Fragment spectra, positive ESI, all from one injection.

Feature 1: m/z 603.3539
# top, > 70 %
120.0808 [C8H10N+], 162.0913 [C10H12NO+], 377.1820 [C18H25N4O5+]
# high, 30–70 %
86.0965 [C5H12N+], 217.1337 [C13H17N2O+], 245.1287 [C14H17N2O2+], 321.1804, 357.1805 [C20H25N2O4+]
# mid, 10–30 %
134.0962 [C9H12N+], 144.0808 [C10H10N+], 183.1495 [C10H19N2O+], 210.1123 [C11H16NO3+], 211.1437 [C11H19N2O2+], 215.1387 [C10H19N2O3+], 227.1747 [C12H23N2O2+], 229.1538 [C11H21N2O3+], 255.1701 [C13H23N2O3+], 263.1379 [C14H19N2O3+], 279.1707 [C15H23N2O3+], 280.1293 [C13H18N3O4+], 393.2199, 490.2744, 603.3521 [C30H47N6O7+ (precursor)]
# low, ≤ 10 %
85.0285 [C4H5O2+], 98.0597 [C5H8NO+], 105.0697 [C8H9+], 116.0705 [C5H10NO2+], 133.0609 [C4H9N2O3+], 136.0756 [C8H10NO+], 184.1524, 198.0912 [C13H12NO+], 228.1344 [C10H18N3O3+], 233.1281 [C13H17N2O2+], 261.1221, 360.1559 [C18H22N3O5+], 389.2177 [C20H29N4O4+]
Result: Best ion formula, uncertain: C30H47N6O7+. This scan alone may not settle the call. Eluted at 2.8 min.

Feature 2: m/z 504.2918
# top, > 70 %
86.0965 [C5H12N+], 128.1070 [C7H14NO+], 241.1910 [C13H25N2O2+]
# high, 30–70 %
116.0704 [C5H10NO2+], 269.1858 [C14H25N2O3+]
# mid, 10–30 %
130.0864 [C6H12NO2+], 199.1814 [C11H23N2O+], 212.1277 [C11H18NO3+], 227.1756 [C12H23N2O2+], 230.1387 [C11H20NO4+], 248.1487 [C11H22NO5+], 263.1385 [C14H19N2O3+], 305.1855, 325.2120 [C17H29N2O4+]
# low, ≤ 10 %
79.8694, 84.0446, 110.0955, 120.0811 [C8H10N+], 136.0760, 164.1080, 173.8660, 194.1182, 205.9536, 213.1610, 213.1966 [C12H25N2O+], 229.1551, 255.1696, 277.1913 [C16H25N2O2+], 297.2180 [C16H29N2O3+], 304.0897, 384.2490 [C19H34N3O5+], 420.2477 [C22H34N3O5+], 427.9347
Result: C23H42N3O9+; most likely C23H41N3O9 as [M+H]+. No structure assigned. Eluted at 2.8 min.

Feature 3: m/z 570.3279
# top, > 70 %
360.1919 [C19H26N3O4+]
# high, 30–70 %
86.0965 [C5H12N+], 183.1492 [C10H19N2O+], 211.1442 [C11H19N2O2+], 263.1388 [C14H19N2O3+], 457.2436 [C24H33N4O5+]
# mid, 10–30 %
98.0600 [C5H8NO+], 126.0549 [C6H8NO2+], 136.0755 [C8H10NO+], 178.0860 [C10H12NO2+], 247.1102, 570.3300 [C30H44N5O6+ (precursor)]
# low, ≤ 10 %
116.0706, 120.0809 [C8H10N+], 166.0863, 167.1177 [C9H15N2O+], 195.1132 [C10H15N2O2+], 213.1234 [C10H17N2O3+], 229.1548 [C11H21N2O3+], 245.1863, 249.1600 [C14H21N2O2+], 291.1701 [C16H23N2O3+], 308.1960 [C16H26N3O3+], 319.1649 [C17H23N2O4+]
Result: C30H44N5O6+; most likely C30H43N5O6 as [M+H]+. No structure assigned. Likely class: Polypeptides. Eluted at 2.8 min.
Possible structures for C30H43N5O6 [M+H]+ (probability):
CC(C)CC(N)C(=O)N1CCCC1C(=O)N1CCCC1C(=O)N1CCCC1C(=O)NC(Cc1ccccc1)C(=O)O: 0.30
CCC(C)C(N)C(=O)N1CCCC1C(=O)N1CCCC1C(=O)N1CCCC1C(=O)NC(Cc1ccccc1)C(=O)O (in silico): 0.07
something else: 0.63

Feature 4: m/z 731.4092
# top, > 70 %
377.1819
# high, 30–70 %
86.0967 [C5H12N+], 217.1336 [C13H17N2O+], 245.1293 [C14H17N2O2+]
# mid, 10–30 %
120.0807 [C8H10N+], 197.1291 [C10H17N2O2+], 214.1551 [C10H20N3O2+], 242.1501 [C11H20N3O3+], 280.1288, 355.2345
# low, ≤ 10 %
84.0445 [C4H6NO+], 101.0711 [C4H9N2O+], 177.0540 [C10H9O3+], 183.1497 [C10H19N2O+], 224.1399 [C11H18N3O2+], 225.1238 [C11H17N2O3+], 229.1557 [C11H21N2O3+], 263.1024, 327.2386 [C16H31N4O3+], 338.2083, 354.1685, 490.2649, 634.3612
Result: C35H55N8O9+; most likely C35H54N8O9 as [M+H]+. No structure assigned. This scan alone may not settle the call. Eluted at 2.9 min.
Possible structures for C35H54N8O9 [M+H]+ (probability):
CC(C)CC(N)C(=O)N1CCCC1C(=O)NC(Cc1ccccc1)C(=O)NC(CC(N)=O)C(=O)NC(CCC(N)=O)C(=O)NC(CC(C)C)C(=O)O: 0.11
something else: 0.89

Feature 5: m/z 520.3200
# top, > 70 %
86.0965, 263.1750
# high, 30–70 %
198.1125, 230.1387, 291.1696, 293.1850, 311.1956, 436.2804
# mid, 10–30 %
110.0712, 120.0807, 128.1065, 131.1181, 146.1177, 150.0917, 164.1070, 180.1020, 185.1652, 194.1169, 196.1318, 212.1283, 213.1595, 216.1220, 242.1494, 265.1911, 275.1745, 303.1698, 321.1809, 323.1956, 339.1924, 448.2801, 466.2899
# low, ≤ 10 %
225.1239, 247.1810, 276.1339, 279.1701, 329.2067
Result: Precursor loses 3 H2O to 466.2899. By mass alone: 150.0917 C9H12NO+, 120.0807 C8H10N+, 86.0965 C5H12N+. Commonly read as 120.0807 (phenylalanine immonium), 86.0965 (leucine or isoleucine immonium), though other structures fit. Tentative formulas, best first: C28H46N3O4S+ (score 0.11, explains 100%). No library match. Eluted at 2.9 min.

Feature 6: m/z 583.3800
# top, > 70 %
86.0965 [C5H12N+], 229.1547 [C11H21N2O3+], 242.1500 [C11H20N3O3+]
# high, 30–70 %
214.1551 [C10H20N3O2+], 355.2342 [C17H31N4O4+]
# mid, 10–30 %
129.0656 [C5H9N2O2+], 131.1178 [C6H15N2O+], 183.1493 [C10H19N2O+], 196.1447 [C10H18N3O+], 197.1288 [C10H17N2O2+], 211.1444 [C11H19N2O2+], 224.0554, 224.1392 [C11H18N3O2+], 225.1232 [C11H17N2O3+], 337.2232, 342.2397 [C17H32N3O4+]
# low, ≤ 10 %
83.0606, 84.0447 [C4H6NO+], 101.0708 [C4H9N2O+], 102.0915, 120.0807 [C8H10N+], 141.0652, 146.1187, 167.2085, 169.1339, 171.1133, 179.0811, 199.1798, 207.0788, 212.1018, 226.1192 [C10H16N3O3+], 237.0876, 257.2878, 322.1757, 565.3716, 583.3781 [C28H51N6O7+ (precursor)]
Result: C28H51N6O7+; most likely C28H50N6O7 as [M+H]+. No structure assigned. Eluted at 2.9 min.

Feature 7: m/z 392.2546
# top, > 70 %
86.0965 [C5H12N+]
# high, 30–70 %
120.0808 [C8H10N+], 199.1804 [C11H23N2O+]
# mid, 10–30 %
227.1755 [C12H23N2O2+], 233.1649 [C14H21N2O+]
# low, ≤ 10 %
166.0862 [C9H12NO2+], 261.1594 [C15H21N2O2+], 279.1698 [C15H23N2O3+]
Result: [M+H]+ of C21H33N3O4; a weak lead is Leu-Ile-Phe, CCC(C)C(NC(=O)C(N)CC(C)C)C(=O)NC(Cc1ccccc1)C(=O)O or something close to it. Likely class: Polypeptides. Eluted at 2.9 min.
Possible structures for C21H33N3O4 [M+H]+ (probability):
Leu-Leu-Phe, CC(C)CC(N)C(=O)NC(CC(C)C)C(=O)NC(Cc1ccccc1)C(=O)O: 0.14
Ile-Leu-Phe, CCC(C)C(N)C(=O)NC(CC(C)C)C(=O)NC(Cc1ccccc1)C(=O)O: 0.05
Ile-Ile-Phe, CCC(C)C(N)C(=O)NC(C(=O)NC(Cc1ccccc1)C(=O)O)C(C)CC: 0.04
Leu-Ile-Phe, CCC(C)C(NC(=O)C(N)CC(C)C)C(=O)NC(Cc1ccccc1)C(=O)O: 0.03
something else: 0.74

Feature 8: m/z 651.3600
# top, > 70 %
230.1386 [C11H20NO4+], 263.1385 [C14H19N2O3+]
# high, 30–70 %
277.1909 [C16H25N2O2+], 307.2009 [C17H27N2O3+], 335.1973 [C18H27N2O4+]
# mid, 10–30 %
86.0966 [C5H12N+], 120.0804 [C8H10N+], 164.1069 [C10H14NO+], 194.1176 [C11H16NO2+], 212.1278 [C11H18NO3+], 248.1492 [C11H22NO5+], 261.1598 [C15H21N2O2+], 279.2066 [C16H27N2O2+], 305.1845 [C17H25N2O3+], 325.2125 [C17H29N2O4+], 391.2009 [C12H31N4O10+], 567.3202 [C31H43N4O6+], 597.3246, 615.3390 [C32H47N4O8+]
# low, ≤ 10 %
98.0601, 141.1018 [C7H13N2O+], 183.1488 [C10H19N2O+], 196.1321, 211.1434, 213.1232, 217.1328 [C13H17N2O+], 226.1183 [C10H16N3O3+], 277.1174, 289.1902, 291.1687 [C16H23N2O3+], 309.1808 [C16H25N2O4+], 317.1857 [C18H25N2O3+], 323.3367, 353.2074 [C18H29N2O5+], 355.1820, 371.2185 [C18H31N2O6+]
Result: C32H51N4O10+; most likely C32H50N4O10 as [M+H]+. No structure assigned. This scan alone may not settle the call. Eluted at 3.0 min.

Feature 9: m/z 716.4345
# top, > 70 %
217.1338 [C13H17N2O+], 245.1283 [C14H17N2O2+], 490.2668 [C24H36N5O6+]
# high, 30–70 %
86.0965 [C5H12N+], 147.0766 [C5H11N2O3+], 246.1452, 344.1974 [C19H26N3O3+]
# mid, 10–30 %
120.0811 [C8H10N+], 130.0497 [C5H8NO3+], 185.1648 [C10H21N2O+], 211.1443 [C11H19N2O2+], 213.1602 [C11H21N2O2+], 457.2793, 570.3655 [C31H48N5O5+], 575.5051
# low, ≤ 10 %
81.0700, 85.1008, 101.0704, 146.1178 [C7H16NO2+], 164.1068, 183.1495 [C10H19N2O+], 186.1680, 199.1799 [C11H23N2O+], 214.1623, 219.1492, 227.1750, 229.1545, 230.1375, 291.1685, 341.2838, 358.2148, 429.2872, 490.1978, 632.4097, 662.4150 [C34H56N5O8+], 716.4308 [C36H58N7O8+ (precursor)]
Result: C36H58N7O8+; most likely C36H57N7O8 as [M+H]+. No structure assigned. Likely class: Polypeptides. Eluted at 3.0 min.

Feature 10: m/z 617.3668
# top, > 70 %
86.0965 [C5H12N+], 242.1499 [C11H20N3O3+], 244.1289 [C10H18N3O4+]
# high, 30–70 %
120.0808 [C8H10N+], 263.1387 [C14H19N2O3+]
# mid, 10–30 %
116.0704 [C5H10NO2+], 131.1182 [C6H15N2O+], 147.0763 [C5H11N2O3+], 171.1127 [C8H15N2O2+], 225.1231 [C11H17N2O3+], 233.1656 [C14H21N2O+], 261.1591 [C15H21N2O2+], 355.2338 [C17H31N4O4+], 389.2180 [C20H29N4O4+]
# low, ≤ 10 %
84.0445, 101.0711 [C4H9N2O+], 115.0864, 128.1069 [C7H14NO+], 130.0498 [C5H8NO3+], 143.1177 [C7H15N2O+], 197.1282 [C10H17N2O2+], 199.1813, 211.1434 [C11H19N2O2+], 214.1541 [C10H20N3O2+], 217.1332, 224.1405, 226.1180, 227.1030, 227.1757, 229.1555 [C11H21N2O3+], 241.1908 [C13H25N2O2+], 269.1849, 276.1328, 325.2116, 474.3073 [C25H40N5O4+], 502.3007
Result: C31H49N6O7+; most likely C31H48N6O7 as [M+H]+. No structure assigned. Likely class: Polypeptides. This scan alone may not settle the call. Eluted at 3.0 min.

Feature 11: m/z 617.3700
# top, > 70 %
86.0965 [C5H12N+], 242.1500 [C11H20N3O3+], 244.1293 [C10H18N3O4+]
# high, 30–70 %
120.0808 [C8H10N+], 147.0765 [C5H11N2O3+], 263.1389 [C14H19N2O3+]
# mid, 10–30 %
116.0705 [C5H10NO2+], 131.1179 [C6H15N2O+], 171.1127 [C8H15N2O2+], 229.1546 [C11H21N2O3+], 233.1642 [C14H21N2O+], 241.1906 [C13H25N2O2+], 261.1595 [C15H21N2O2+], 269.1856 [C14H25N2O3+], 355.2334 [C17H31N4O4+], 389.2183 [C20H29N4O4+]
# low, ≤ 10 %
84.0443 [C4H6NO+], 101.0709, 128.1066 [C7H14NO+], 129.0655 [C5H9N2O2+], 143.1180 [C7H15N2O+], 164.1072, 183.1485 [C10H19N2O+], 197.1287 [C10H17N2O2+], 199.1802 [C11H23N2O+], 214.1547 [C10H20N3O2+], 217.1341 [C13H17N2O+], 224.1386 [C11H18N3O2+], 225.1231 [C11H17N2O3+], 227.1028, 230.1382 [C11H20NO4+], 276.1332 [C14H18N3O3+], 325.2129, 353.2067, 357.2143 [C16H29N4O5+], 617.3710 [C31H49N6O7+ (precursor)]
Result: C31H49N6O7+; most likely C31H48N6O7 as [M+H]+. No structure assigned. This scan alone may not settle the call. Eluted at 3.0 min.

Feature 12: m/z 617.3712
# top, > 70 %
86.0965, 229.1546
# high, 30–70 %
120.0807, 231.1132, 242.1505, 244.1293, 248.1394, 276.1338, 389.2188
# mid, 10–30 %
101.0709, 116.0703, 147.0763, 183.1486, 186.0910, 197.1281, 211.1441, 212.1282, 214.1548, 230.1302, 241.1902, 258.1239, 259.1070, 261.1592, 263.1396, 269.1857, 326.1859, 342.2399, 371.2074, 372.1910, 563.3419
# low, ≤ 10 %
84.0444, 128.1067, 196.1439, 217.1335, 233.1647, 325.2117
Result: Precursor loses 3 H2O to 563.3419. By mass alone: 147.0763 C5H11N2O3+, 120.0807 C8H10N+, 116.0703 C5H10NO2+, 101.0709 C4H9N2O+, 86.0965 C5H12N+, 84.0444 C4H6NO+. Commonly read as 120.0807 (phenylalanine immonium), 86.0965 (leucine or isoleucine immonium), though other structures fit. No confident formula. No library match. Eluted at 3.0 min.

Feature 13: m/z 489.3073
# top, > 70 %
263.1387 [C14H19N2O3+]
# mid, 10–30 %
86.0965 [C5H12N+], 199.1804 [C11H23N2O+]
# low, ≤ 10 %
116.0706, 120.0807, 183.1492 [C10H19N2O+], 211.1441 [C11H19N2O2+], 217.1343, 227.1755 [C12H23N2O2+], 376.2234
Result: Best ion formula, uncertain: C26H41N4O5+. Eluted at 3.0 min.

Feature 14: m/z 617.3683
# top, > 70 %
86.0965 [C5H12N+], 229.1547 [C11H21N2O3+]
# high, 30–70 %
120.0808 [C8H10N+], 214.1557 [C10H20N3O2+], 231.1132 [C13H15N2O2+], 242.1504 [C11H20N3O3+], 248.1387 [C13H18N3O2+], 263.1391 [C14H19N2O3+], 276.1338 [C14H18N3O3+], 389.2183 [C20H29N4O4+]
# mid, 10–30 %
183.1496 [C10H19N2O+], 196.1447 [C10H18N3O+], 197.1285 [C10H17N2O2+], 230.1278 [C13H16N3O+], 258.1235 [C14H16N3O2+], 259.1079 [C14H15N2O3+], 326.1859 [C19H24N3O2+], 355.2343 [C17H31N4O4+], 371.2083, 372.1903, 376.2222 [C20H30N3O4+]
# low, ≤ 10 %
84.0444 [C4H6NO+], 101.0710 [C4H9N2O+], 128.1073 [C7H14NO+], 129.0662 [C5H9N2O2+], 186.0919, 203.1176 [C12H15N2O+], 211.1434 [C11H19N2O2+], 217.1342, 224.1394 [C11H18N3O2+], 226.1186 [C10H16N3O3+], 244.1298, 269.1860 [C14H25N2O3+], 337.2238, 342.2388 [C17H32N3O4+], 599.3567 [C31H47N6O6+]
Result: C31H49N6O7+; most likely C31H48N6O7 as [M+H]+. No structure assigned. This scan alone may not settle the call. Eluted at 3.0 min.

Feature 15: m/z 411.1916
# top, > 70 %
177.0546 [C10H9O3+ feruloyl acylium]
# high, 30–70 %
147.0440 [C9H7O2+ coumaroyl acylium], 235.1441 [C13H19N2O2+ (*NCCCCNC(=O)C=Cc1ccc(O)cc1)]
# mid, 10–30 %
145.0284 [C9H5O2+], 265.1543 [C14H21N2O3+]
# low, ≤ 10 %
89.1074 [C4H13N2+], 117.0334, 119.0490, 120.0808 [C8H10N+], 121.0840, 218.1178 [C13H16NO2+ (*CCCCNC(=O)C=Cc1ccc(O)cc1)], 248.1280 [C14H18NO3+ (*CCCCNC(=O)C=Cc1ccc(O)c(OC)c1)]
Result: Likely COc1cc(C=CC(=O)NCCCCNC(=O)C=Cc2ccc(O)cc2)ccc1O (C23H26N2O5, [M+H]+). Likely class: Cinnamic acids and derivatives. Eluted at 3.0 min.
Possible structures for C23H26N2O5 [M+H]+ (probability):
COc1cc(C=CC(=O)NCCCCNC(=O)C=Cc2ccc(O)cc2)ccc1O: 0.73
Coumaroyl feruloylputrescine, COc1cc(C=CC(=O)N(CCCCN)C(=O)C=Cc2ccc(O)cc2)ccc1O: 0.04
something else: 0.23

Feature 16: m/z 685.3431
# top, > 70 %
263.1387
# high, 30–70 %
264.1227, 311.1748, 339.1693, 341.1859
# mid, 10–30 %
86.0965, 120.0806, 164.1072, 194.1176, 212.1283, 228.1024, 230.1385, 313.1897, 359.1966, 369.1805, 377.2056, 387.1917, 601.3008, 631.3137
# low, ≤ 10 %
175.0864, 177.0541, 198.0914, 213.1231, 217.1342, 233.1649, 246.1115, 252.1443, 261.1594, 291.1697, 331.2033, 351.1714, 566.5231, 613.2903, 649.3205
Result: Precursor loses 3 H2O to 631.3137. By mass alone: 120.0806 C8H10N+, 86.0965 C5H12N+. Commonly read as 120.0806 (phenylalanine immonium), 86.0965 (leucine or isoleucine immonium), though other structures fit. No confident formula. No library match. Eluted at 3.1 min.

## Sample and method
Source: Zea mays, Bacillus subtilis
Mass spectrometer: Q-Exactive
Preparation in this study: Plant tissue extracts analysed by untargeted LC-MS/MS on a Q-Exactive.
Sample metadata: time: time point T1; material: seed
Data set: Corn Time Laps II
Tags: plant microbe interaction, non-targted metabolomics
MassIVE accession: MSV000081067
